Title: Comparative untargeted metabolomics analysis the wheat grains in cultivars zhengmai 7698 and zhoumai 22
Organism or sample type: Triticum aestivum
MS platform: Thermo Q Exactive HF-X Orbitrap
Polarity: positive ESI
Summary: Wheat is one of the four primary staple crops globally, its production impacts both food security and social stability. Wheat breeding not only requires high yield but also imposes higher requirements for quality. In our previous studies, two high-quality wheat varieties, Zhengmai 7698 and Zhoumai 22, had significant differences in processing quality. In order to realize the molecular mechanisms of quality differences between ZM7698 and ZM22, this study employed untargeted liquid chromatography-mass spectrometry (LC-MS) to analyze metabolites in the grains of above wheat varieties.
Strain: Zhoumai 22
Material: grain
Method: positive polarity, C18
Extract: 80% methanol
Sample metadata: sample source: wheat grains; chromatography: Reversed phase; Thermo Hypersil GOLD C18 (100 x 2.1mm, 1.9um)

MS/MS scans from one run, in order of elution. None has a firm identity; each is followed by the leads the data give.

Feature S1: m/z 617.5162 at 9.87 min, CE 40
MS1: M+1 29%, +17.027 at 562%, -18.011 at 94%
strong (>30%): 617.5133 [C39H69O5+ (precursor)] 437.2036 286.9905 81.0704 [C6H9+]
medium (5-30%): 95.0860 [C7H11+] 67.0549 [C5H7+] 93.0704 [C7H9+] 107.0859 [C8H11+] 69.0706 [C5H9+] 109.1015 [C8H13+]
Assignment: Ion formula probably C39H69O5+. Confidence 0.70.

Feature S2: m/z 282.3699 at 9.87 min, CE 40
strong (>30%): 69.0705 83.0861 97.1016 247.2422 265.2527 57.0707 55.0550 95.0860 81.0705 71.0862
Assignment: Small ions: 81.0705 C6H9+, 71.0862 C5H11+, 69.0705 C5H9+, 57.0707 C4H9+, 55.0550 C4H7+. The spectrum may be mixed.

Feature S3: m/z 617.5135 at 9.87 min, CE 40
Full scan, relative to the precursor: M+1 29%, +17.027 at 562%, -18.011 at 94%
strong (>30%): 617.5129 [C39H69O5+ (precursor)] 437.2037 286.9903 81.0704 [C6H9+]
medium (5-30%): 95.0859 [C7H11+] 67.0549 [C5H7+] 93.0702 [C7H9+] 69.0705 [C5H9+] 55.0550 [C4H7+] 107.0859 [C8H11+]
Assignment: Ion formula probably C39H69O5+. Confidence 0.70.

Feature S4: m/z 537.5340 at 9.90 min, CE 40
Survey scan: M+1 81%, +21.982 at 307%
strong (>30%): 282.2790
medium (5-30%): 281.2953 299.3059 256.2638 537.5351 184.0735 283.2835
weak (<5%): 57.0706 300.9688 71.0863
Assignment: No annotation.

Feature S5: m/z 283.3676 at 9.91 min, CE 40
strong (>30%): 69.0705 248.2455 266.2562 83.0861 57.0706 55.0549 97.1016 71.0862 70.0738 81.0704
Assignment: Small ions: 83.0861 C6H11+, 81.0704 C6H9+, 71.0862 C5H11+, 69.0705 C5H9+, 57.0706 C4H9+, 55.0549 C4H7+. The spectrum may be mixed.

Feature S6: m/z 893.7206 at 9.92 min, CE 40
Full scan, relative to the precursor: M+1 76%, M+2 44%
strong (>30%): 893.7200 [C55H98NaO7+ (precursor)]
medium (5-30%): 81.0705 [C6H9+] 67.0549 [C5H7+] 95.0861 [C7H11+]
weak (<5%): 613.4805 [C37H66NaO5+] 69.0705 [C5H9+] 79.0549 [C6H7+] 93.0704 [C7H9+] 109.1012 [C8H13+] 83.0861 [C6H11+]
Assignment: Ion formula probably C55H98NaO7+.

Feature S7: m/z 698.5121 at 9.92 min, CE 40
strong (>30%): 282.2790 [C18H36NO+]
medium (5-30%): 300.9469 155.0108 [C3H8O5P+] 216.0474 130.0497 [C5H8NO3+] 95.0857 [C7H11+] 81.0705 [C6H9+] 263.2371 [C18H31O+] 83.0860 [C6H11+] 69.0705 [C5H9+]
Assignment: Ion formula probably C39H73NO7P+. Confidence 0.77.

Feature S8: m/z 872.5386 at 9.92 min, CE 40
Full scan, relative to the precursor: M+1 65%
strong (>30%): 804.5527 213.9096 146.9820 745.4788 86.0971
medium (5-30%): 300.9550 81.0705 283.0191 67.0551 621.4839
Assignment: Small ions: 86.0971 C5H12N+, 81.0705 C6H9+, 67.0551 C5H7+. Often a marker: 86.0971 (leucine or isoleucine immonium); isomers are possible.
